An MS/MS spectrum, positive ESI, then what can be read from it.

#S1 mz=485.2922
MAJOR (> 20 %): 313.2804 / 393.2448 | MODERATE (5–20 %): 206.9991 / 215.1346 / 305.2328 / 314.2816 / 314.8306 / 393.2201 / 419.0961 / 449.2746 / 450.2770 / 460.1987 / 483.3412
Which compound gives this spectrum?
Tentative composition C22H46O9P+. This scan alone may not settle the call. RT = 6.0 min

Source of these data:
Source: Staphylococcus hominis
Acquired on: maXis
Study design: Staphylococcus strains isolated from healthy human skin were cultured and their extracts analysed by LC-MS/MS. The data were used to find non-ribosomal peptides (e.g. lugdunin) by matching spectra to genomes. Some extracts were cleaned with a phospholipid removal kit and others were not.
Material: bacterial culture supernatant extract
Setting: healthy human skin isolate
Extract: methanol
Medium: Tryptic Soy Broth
Dataset: Staphylococcus healthy skin isolates
